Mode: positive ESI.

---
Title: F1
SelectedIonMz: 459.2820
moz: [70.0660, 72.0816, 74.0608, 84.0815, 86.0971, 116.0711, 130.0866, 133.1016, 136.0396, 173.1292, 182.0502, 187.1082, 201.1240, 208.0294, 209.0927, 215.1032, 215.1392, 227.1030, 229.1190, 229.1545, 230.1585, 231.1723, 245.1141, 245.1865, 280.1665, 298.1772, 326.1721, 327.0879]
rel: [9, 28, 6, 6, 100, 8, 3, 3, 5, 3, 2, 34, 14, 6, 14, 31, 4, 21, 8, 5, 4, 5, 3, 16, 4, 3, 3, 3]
Tentatively CCC(C)C(N)C(=O)NC(CC(C)C)C(=O)NC(CC(=O)O)C(=O)NC(C(=O)O)C(C)C or a related isomer (C21H38N4O7, [M+H]+). Likely class: Polypeptides. Confidence 0.52. Elutes at 9.6 min.
Peaks:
- 280.1665 = C14H22N3O3+
- 245.1865 = C12H25N2O3+
- 231.1723 = C11H23N2O3+
- 229.1190 = C10H17N2O4+
- 227.1030 = C10H15N2O4+
- 215.1032 = C9H15N2O4+
- 209.0927 = C10H13N2O3+
- 201.1240 = C9H17N2O3+
- 187.1082 = C8H15N2O3+
- 136.0396 = C7H6NO2+
- 116.0711 = C5H10NO2+
- 86.0971 = C5H12N+
- 84.0815 = C5H10N+
- 74.0608 = C3H8NO+
- 72.0816 = C4H10N+
- 70.0660 = C4H8N+

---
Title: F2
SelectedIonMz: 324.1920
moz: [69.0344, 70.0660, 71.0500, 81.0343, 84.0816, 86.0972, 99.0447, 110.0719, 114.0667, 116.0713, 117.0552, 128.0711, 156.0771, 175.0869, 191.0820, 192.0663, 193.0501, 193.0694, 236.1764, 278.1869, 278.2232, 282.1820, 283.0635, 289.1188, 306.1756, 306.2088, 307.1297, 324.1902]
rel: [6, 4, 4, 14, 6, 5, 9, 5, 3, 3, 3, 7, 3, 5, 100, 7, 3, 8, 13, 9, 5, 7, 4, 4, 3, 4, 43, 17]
Likely formula C16H25N3O4 ([M+H]+, ion C16H26N3O4+). Confidence 0.80. Elutes at 9.6 min.
Peaks:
- 324.1902 = C16H26N3O4+ precursor
- 282.1820 = C14H24N3O3+ loss of C2H2O
- 278.1869 = C15H24N3O2+ loss of CH2O2
- 236.1764 = C13H22N3O+ loss of C3H4O3
- 192.0663 = C10H10NO3+
- 191.0820 = C10H11N2O2+
- 175.0869 = C10H11N2O+
- 128.0711 = C6H10NO2+
- 110.0719 = C5H8N3+
- 99.0447 = C5H7O2+
- 86.0972 = C5H12N+
- 84.0816 = C5H10N+
- 81.0343 = C5H5O+
- 70.0660 = C4H8N+
- 69.0344 = C4H5O+

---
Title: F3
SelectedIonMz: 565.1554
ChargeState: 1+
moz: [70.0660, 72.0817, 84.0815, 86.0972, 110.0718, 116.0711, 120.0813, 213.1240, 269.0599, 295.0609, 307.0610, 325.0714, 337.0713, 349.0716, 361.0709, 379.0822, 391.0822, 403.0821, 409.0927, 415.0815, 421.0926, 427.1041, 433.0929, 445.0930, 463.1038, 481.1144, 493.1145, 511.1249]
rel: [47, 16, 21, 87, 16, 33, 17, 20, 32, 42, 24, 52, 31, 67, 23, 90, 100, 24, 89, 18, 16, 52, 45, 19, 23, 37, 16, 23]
Neutral losses: 3 H2O to 511.1249. Fragments with one fitting formula: 120.0813 C8H10N+, 116.0711 C5H10NO2+, 110.0718 C5H8N3+, 86.0972 C5H12N+, 84.0815 C5H10N+, 72.0817 C4H10N+, 70.0660 C4H8N+. Commonly read as 120.0813 (phenylalanine immonium), 110.0718 (histidine immonium), 86.0972 (leucine or isoleucine immonium), though other structures fit. Elutes at 9.6 min.

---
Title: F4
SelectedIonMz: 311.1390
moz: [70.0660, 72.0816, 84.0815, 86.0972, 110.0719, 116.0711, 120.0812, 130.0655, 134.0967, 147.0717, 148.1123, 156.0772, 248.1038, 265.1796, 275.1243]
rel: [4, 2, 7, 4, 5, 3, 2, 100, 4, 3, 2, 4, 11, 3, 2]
Best ion formula, uncertain: C18H19N2O3+. This spectrum alone may not be enough to confirm it. Confidence 0.62. Elutes at 9.6 min.
Peaks:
- 134.0967 = C9H12N+
- 130.0655 = C9H8N+
- 84.0815 = C5H10N+

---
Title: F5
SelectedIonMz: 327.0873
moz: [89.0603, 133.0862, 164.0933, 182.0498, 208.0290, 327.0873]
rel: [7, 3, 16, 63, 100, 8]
Tentatively CSc1nc(NC(=O)NC(C(=O)O)C(C)O)c2[nH]cnc2n1 (C11H14N6O4S, [M+H]+). Confidence 0.56. Elutes at 9.6 min.
Peaks:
- 327.0873 = C11H15N6O4S+ precursor
- 208.0290 = C7H6N5OS+
- 89.0603 = C4H9O2+
Ranked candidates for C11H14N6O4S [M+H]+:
- CSc1nc(NC(=O)NC(C(=O)O)C(C)O)c2[nH]cnc2n1 (56%)
- other (44%)

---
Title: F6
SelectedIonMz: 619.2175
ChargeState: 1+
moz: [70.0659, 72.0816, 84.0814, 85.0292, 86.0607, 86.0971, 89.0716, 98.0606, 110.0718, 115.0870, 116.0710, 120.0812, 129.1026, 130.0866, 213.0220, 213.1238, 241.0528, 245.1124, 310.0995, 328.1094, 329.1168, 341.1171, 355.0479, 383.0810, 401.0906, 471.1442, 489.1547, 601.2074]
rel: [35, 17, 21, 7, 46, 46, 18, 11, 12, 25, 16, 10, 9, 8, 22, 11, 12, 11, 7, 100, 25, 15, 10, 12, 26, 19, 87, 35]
Neutral losses: H2O to 601.2074. Fragments with one fitting formula: 120.0812 C8H10N+, 116.0710 C5H10NO2+, 115.0870 C5H11N2O+, 110.0718 C5H8N3+, 98.0606 C5H8NO+, 89.0716 C3H9N2O+, 86.0971 C5H12N+, 86.0607 C4H8NO+, 85.0292 C4H5O2+, 84.0814 C5H10N+, 72.0816 C4H10N+, 70.0659 C4H8N+. Commonly read as 86.0971 (leucine or isoleucine immonium), 84.0814 (lysine or pipecolate immonium), 70.0659 (proline immonium), though other structures fit. Elutes at 9.6 min.

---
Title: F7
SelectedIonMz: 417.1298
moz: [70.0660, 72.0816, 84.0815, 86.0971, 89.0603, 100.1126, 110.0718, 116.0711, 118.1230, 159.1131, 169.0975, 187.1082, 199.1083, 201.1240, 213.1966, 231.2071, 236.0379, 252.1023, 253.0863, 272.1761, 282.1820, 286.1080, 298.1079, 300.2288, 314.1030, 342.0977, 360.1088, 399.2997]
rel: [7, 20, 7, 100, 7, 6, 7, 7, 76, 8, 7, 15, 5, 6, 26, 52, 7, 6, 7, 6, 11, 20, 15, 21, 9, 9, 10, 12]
Fragments with one fitting formula: 118.1230 C6H16NO+, 116.0711 C5H10NO2+, 110.0718 C5H8N3+, 100.1126 C6H14N+, 89.0603 C4H9O2+, 86.0971 C5H12N+, 84.0815 C5H10N+, 72.0816 C4H10N+, 70.0660 C4H8N+. Commonly read as 86.0971 (leucine or isoleucine immonium), though other structures fit. Elutes at 9.6 min.

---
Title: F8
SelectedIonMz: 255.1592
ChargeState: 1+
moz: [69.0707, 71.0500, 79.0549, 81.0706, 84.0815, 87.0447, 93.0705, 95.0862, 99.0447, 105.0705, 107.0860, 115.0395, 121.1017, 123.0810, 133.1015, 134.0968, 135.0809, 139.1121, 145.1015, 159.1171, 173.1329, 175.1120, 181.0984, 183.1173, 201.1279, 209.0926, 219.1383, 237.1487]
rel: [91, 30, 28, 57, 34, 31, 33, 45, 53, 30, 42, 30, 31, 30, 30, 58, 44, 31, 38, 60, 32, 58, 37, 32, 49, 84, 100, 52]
Neutral losses: H2O to 237.1487, 2 H2O to 219.1383, 3 H2O to 201.1279. Fragments with one fitting formula: 134.0968 C9H12N+, 133.1015 C10H13+, 123.0810 C8H11O+, 121.1017 C9H13+, 115.0395 C5H7O3+, 107.0860 C8H11+, 105.0705 C8H9+, 99.0447 C5H7O2+, 95.0862 C7H11+, 93.0705 C7H9+, 87.0447 C4H7O2+, 84.0815 C5H10N+, 81.0706 C6H9+, 79.0549 C6H7+, 71.0500 C4H7O+, 69.0707 C5H9+. Commonly read as 84.0815 (lysine or pipecolate immonium), though other structures fit. Elutes at 9.7 min.

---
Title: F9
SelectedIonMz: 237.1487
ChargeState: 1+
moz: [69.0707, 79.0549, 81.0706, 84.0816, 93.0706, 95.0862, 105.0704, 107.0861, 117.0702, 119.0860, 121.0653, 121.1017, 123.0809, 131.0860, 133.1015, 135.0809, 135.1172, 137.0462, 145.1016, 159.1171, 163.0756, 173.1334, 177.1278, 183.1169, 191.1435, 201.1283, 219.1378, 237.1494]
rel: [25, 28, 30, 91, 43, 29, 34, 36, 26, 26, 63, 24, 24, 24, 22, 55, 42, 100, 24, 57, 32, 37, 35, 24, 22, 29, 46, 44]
Neutral losses: H2O to 219.1378, 2 H2O to 201.1283, C2H4O2 to 177.1278, CH2O2 + H2O to 173.1334. Fragments with one fitting formula: 173.1334 C13H17+, 159.1171 C12H15+, 145.1016 C11H13+, 135.1172 C10H15+, 133.1015 C10H13+, 131.0860 C10H11+, 123.0809 C8H11O+, 121.1017 C9H13+, 121.0653 C8H9O+, 119.0860 C9H11+, 117.0702 C9H9+, 107.0861 C8H11+, 105.0704 C8H9+, 95.0862 C7H11+, 93.0706 C7H9+, 84.0816 C5H10N+, 81.0706 C6H9+, 79.0549 C6H7+, 69.0707 C5H9+. Commonly read as 84.0816 (lysine or pipecolate immonium), though other structures fit. Elutes at 9.7 min.

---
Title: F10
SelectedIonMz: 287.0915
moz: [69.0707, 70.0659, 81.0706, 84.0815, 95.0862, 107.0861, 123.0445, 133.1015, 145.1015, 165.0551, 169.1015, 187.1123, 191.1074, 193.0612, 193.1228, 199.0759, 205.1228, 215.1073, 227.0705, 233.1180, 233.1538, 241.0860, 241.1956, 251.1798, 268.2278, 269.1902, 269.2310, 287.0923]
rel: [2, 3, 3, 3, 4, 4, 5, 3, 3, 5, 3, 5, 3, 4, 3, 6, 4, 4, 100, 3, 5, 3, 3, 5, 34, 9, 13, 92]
Best ion formula, uncertain: C16H15O5+. A better scan would help confirm this. Confidence 0.77. Elutes at 9.7 min.
Peaks:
- 287.0923 = C16H15O5+ precursor
- 227.0705 = C14H11O3+ loss of C2H4O2
- 199.0759 = C13H11O2+ loss of C3H4O3
- 187.1123 = C13H15O+ loss of C3O4
- 165.0551 = C9H9O3+
- 123.0445 = C7H7O2+
- 107.0861 = C8H11+

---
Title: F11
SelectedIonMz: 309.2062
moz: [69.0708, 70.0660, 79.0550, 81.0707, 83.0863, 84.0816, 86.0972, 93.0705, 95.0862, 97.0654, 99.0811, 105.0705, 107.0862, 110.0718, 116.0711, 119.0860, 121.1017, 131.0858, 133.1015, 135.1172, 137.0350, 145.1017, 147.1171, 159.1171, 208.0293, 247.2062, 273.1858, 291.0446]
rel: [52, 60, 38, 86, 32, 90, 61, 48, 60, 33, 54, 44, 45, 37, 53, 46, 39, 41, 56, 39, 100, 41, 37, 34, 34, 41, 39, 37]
Neutral losses: 2 H2O to 273.1858. Fragments with one fitting formula: 159.1171 C12H15+, 147.1171 C11H15+, 145.1017 C11H13+, 135.1172 C10H15+, 133.1015 C10H13+, 131.0858 C10H11+, 121.1017 C9H13+, 119.0860 C9H11+, 116.0711 C5H10NO2+, 110.0718 C5H8N3+, 107.0862 C8H11+, 105.0705 C8H9+, 99.0811 C6H11O+, 97.0654 C6H9O+, 95.0862 C7H11+, 93.0705 C7H9+, 86.0972 C5H12N+, 84.0816 C5H10N+, 83.0863 C6H11+, 81.0707 C6H9+, 79.0550 C6H7+, 70.0660 C4H8N+, 69.0708 C5H9+. Commonly read as 110.0718 (histidine immonium), 86.0972 (leucine or isoleucine immonium), 84.0816 (lysine or pipecolate immonium), though other structures fit. Elutes at 9.7 min.

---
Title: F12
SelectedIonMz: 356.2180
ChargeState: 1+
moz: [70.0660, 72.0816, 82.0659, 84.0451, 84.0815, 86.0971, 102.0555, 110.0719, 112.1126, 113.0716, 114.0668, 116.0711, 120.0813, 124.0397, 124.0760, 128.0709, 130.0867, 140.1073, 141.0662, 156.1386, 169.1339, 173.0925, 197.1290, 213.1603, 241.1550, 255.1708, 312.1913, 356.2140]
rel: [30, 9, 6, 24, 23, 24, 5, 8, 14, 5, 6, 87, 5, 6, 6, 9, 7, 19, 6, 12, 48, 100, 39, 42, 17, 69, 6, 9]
Best ion formula, uncertain: C17H30N3O5+. Confidence 0.54. Elutes at 9.7 min.
Peaks:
- 255.1708 = C13H23N2O3+
- 241.1550 = C12H21N2O3+
- 213.1603 = C11H21N2O2+
- 197.1290 = C10H17N2O2+
- 173.0925 = C7H13N2O3+
- 169.1339 = C9H17N2O+
- 156.1386 = C9H18NO+
- 141.0662 = C6H9N2O2+
- 140.1073 = C8H14NO+
- 130.0867 = C6H12NO2+
- 128.0709 = C6H10NO2+
- 124.0760 = C7H10NO+
- 124.0397 = C6H6NO2+
- 120.0813 = C8H10N+
- 116.0711 = C5H10NO2+
- 114.0668 = C4H8N3O+
- 113.0716 = C5H9N2O+
- 112.1126 = C7H14N+
- 110.0719 = C5H8N3+
- 102.0555 = C4H8NO2+
- 86.0971 = C5H12N+
- 84.0815 = C5H10N+
- 84.0451 = C4H6NO+
- 82.0659 = C5H8N+
- 72.0816 = C4H10N+
- 70.0660 = C4H8N+

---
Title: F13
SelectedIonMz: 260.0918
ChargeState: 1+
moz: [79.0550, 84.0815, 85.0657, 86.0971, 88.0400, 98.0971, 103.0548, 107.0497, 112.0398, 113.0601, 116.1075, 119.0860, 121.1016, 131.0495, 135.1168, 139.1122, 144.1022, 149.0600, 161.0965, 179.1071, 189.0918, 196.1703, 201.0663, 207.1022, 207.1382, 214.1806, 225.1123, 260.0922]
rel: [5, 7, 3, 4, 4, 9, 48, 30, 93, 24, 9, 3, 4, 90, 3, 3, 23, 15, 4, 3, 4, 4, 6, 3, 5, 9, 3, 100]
Best ion formula, uncertain: C14H14NO4+. A better scan would help confirm this. Confidence 0.90. Elutes at 9.7 min.
Peaks:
- 260.0922 = C14H14NO4+ precursor
- 161.0965 = C11H13O+ loss of C3HNO3
- 149.0600 = C9H9O2+
- 131.0495 = C9H7O+
- 113.0601 = C6H9O2+
- 112.0398 = C5H6NO2+
- 107.0497 = C7H7O+
- 103.0548 = C8H7+
- 88.0400 = C3H6NO2+
- 79.0550 = C6H7+

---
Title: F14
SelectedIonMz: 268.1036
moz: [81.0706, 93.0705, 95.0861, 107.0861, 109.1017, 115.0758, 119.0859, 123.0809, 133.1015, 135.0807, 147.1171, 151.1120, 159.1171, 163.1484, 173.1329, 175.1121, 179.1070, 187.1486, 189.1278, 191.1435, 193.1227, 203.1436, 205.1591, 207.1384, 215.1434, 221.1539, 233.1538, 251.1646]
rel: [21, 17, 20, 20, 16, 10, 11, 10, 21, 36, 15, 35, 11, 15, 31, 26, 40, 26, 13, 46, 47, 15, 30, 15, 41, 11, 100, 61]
Unassigned. Elutes at 9.7 min.

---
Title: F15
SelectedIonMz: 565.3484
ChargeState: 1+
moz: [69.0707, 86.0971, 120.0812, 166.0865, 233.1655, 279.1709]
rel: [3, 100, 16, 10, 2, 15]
Tentative formulas, best first: C30H49N2O8+ (95% of fragment height). Fragments with one fitting formula: 120.0812 C8H10N+, 86.0971 C5H12N+. Commonly read as 120.0812 (phenylalanine immonium), 86.0971 (leucine or isoleucine immonium), though other structures fit. Elutes at 9.7 min.

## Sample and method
Organism: Mus musculus
Instrument: Q-Exactive
Study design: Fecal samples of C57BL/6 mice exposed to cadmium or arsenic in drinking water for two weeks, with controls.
Medium: drinking water
Time: 2 weeks exposure
Strain: C57BL/6
Method: nanoLC Q-Exactive positive DDA
Material: feces
Data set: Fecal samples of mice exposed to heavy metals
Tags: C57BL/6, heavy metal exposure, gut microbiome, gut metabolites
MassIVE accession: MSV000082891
